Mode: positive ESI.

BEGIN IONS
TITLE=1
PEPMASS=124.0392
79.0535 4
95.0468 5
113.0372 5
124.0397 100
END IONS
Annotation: The ion is C6H6NO2+. A better scan would help confirm this. tR 7.5 min.

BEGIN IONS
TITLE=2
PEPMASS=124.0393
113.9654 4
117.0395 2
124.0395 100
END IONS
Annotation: The ion is C6H6NO2+. A better scan would help confirm this. tR 7.5 min.

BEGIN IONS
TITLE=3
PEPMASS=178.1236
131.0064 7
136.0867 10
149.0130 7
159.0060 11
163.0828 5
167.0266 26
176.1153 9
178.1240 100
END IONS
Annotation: The ion is C11H16NO+. A better scan would help confirm this. tR 7.7 min.

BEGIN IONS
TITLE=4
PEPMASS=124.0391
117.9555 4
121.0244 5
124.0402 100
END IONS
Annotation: Best ion formula, uncertain: C6H6NO2+. A better scan would help confirm this. tR 7.5 min.

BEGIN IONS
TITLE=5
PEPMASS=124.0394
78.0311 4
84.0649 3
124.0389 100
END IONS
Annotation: The ion is C6H6NO2+. A better scan would help confirm this. tR 7.6 min.

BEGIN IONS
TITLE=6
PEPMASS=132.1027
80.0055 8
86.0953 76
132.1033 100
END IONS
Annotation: Tentatively Leucine, CC(C)CC(N)C(=O)O or a related isomer (C6H13NO2, [M+H]+). Class: Carboxylic acids and derivatives. A better scan would help confirm this. Confidence 0.59. tR 7.6 min.
Structure candidates for C6H13NO2 [M+H]+, most likely first: Leucine, CC(C)CC(N)C(=O)O: 59%; Isoleucine, CCC(C)C(N)C(=O)O: 5%; something else: 36%
Peak assignments: m/z 132.1033 C6H14NO2+ precursor; m/z 86.0953 C5H12N+ loss of CH2O2

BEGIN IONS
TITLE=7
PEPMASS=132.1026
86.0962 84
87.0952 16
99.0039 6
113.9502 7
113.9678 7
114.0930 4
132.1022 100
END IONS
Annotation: Tentatively Leucine, CC(C)CC(N)C(=O)O or a related isomer (C6H13NO2, [M+H]+). Class: Carboxylic acids and derivatives. Confidence 0.61. tR 7.5 min.
Structure candidates for C6H13NO2 [M+H]+, most likely first: Leucine, CC(C)CC(N)C(=O)O: 61%; Isoleucine, CCC(C)C(N)C(=O)O: 7%; something else: 32%
Peak assignments: m/z 132.1022 C6H14NO2+ precursor; m/z 114.0930 C6H12NO+ loss of H2O; m/z 86.0962 C5H12N+ loss of CH2O2

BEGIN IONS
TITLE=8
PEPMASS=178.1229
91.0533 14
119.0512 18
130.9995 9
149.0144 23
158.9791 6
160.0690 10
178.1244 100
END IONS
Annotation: The ion is C11H16NO+. A better scan would help confirm this. tR 7.7 min.

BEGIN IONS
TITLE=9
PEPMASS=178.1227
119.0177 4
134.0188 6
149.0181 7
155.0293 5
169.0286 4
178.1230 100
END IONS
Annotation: Best ion formula, uncertain: C11H16NO+. A better scan would help confirm this. tR 7.7 min.

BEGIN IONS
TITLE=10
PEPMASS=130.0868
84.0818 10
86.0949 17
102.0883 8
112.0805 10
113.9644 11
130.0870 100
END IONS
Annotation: C6H12NO2+; most likely C6H11NO2 as [M+H]+. No structure assigned. tR 7.8 min.

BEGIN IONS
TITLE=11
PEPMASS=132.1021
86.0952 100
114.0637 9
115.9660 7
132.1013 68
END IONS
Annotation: C6H14NO2+; most likely C6H13NO2 as [M+H]+. No structure assigned. Class: Carboxylic acids and derivatives. Confidence 0.89. tR 7.6 min.
Structure candidates for C6H13NO2 [M+H]+, most likely first: Isoleucine, CCC(C)C(N)C(=O)O: 26%; Leucine, CC(C)CC(N)C(=O)O: 5%; something else: 69%
Peak assignments: m/z 132.1013 C6H14NO2+ precursor; m/z 86.0952 C5H12N+ loss of CH2O2

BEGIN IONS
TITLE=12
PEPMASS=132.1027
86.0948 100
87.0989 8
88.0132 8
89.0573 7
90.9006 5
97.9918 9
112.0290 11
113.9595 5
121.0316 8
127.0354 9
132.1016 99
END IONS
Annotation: C6H14NO2+; most likely C6H13NO2 as [M+H]+. No structure assigned. A better scan would help confirm this. Confidence 0.90. tR 7.8 min.
Structure candidates for C6H13NO2 [M+H]+, most likely first: Isoleucine, CCC(C)C(N)C(=O)O: 14%; Leucine, CC(C)CC(N)C(=O)O: 5%; something else: 81%
Peak assignments: m/z 132.1016 C6H14NO2+ precursor; m/z 86.0948 C5H12N+ loss of CH2O2

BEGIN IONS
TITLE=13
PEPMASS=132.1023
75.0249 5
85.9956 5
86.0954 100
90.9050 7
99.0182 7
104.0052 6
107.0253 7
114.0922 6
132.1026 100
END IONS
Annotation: C6H14NO2+; most likely C6H13NO2 as [M+H]+. No structure assigned. A better scan would help confirm this. Confidence 0.90. tR 7.9 min.
Structure candidates for C6H13NO2 [M+H]+, most likely first: Leucine, CC(C)CC(N)C(=O)O: 21%; Isoleucine, CCC(C)C(N)C(=O)O: 4%; something else: 75%
Peak assignments: m/z 132.1026 C6H14NO2+ precursor; m/z 114.0922 C6H12NO+ loss of H2O; m/z 86.0954 C5H12N+ loss of CH2O2

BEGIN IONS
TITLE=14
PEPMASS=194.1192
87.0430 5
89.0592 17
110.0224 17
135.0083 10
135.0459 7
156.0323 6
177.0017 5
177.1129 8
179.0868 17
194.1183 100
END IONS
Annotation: C11H16NO2+; most likely C11H15NO2 as [M+H]+. No structure assigned. A better scan would help confirm this. Confidence 0.71. tR 8.0 min.
Structure candidates for C11H15NO2 [M+H]+, most likely first: 1,3-Benzodioxolylbutanamine, CCC(N)Cc1ccc2c(c1)OCO2: 7%; N-(1,3-benzodioxol-5-ylmethyl)propan-2-amine, CC(C)NCc1ccc2c(c1)OCO2: 3%; something else: 90%
Peak assignments: m/z 194.1183 C11H16NO2+ precursor; m/z 110.0224 C5H4NO2+ loss of C6H12; m/z 87.0430 C4H7O2+

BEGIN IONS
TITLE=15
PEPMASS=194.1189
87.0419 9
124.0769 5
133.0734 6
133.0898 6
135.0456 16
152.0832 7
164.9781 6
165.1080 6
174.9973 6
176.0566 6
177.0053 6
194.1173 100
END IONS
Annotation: Best ion formula, uncertain: C11H16NO2+. A better scan would help confirm this. tR 7.4 min.

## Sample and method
Instrument: maXis
Run type: blank
Method: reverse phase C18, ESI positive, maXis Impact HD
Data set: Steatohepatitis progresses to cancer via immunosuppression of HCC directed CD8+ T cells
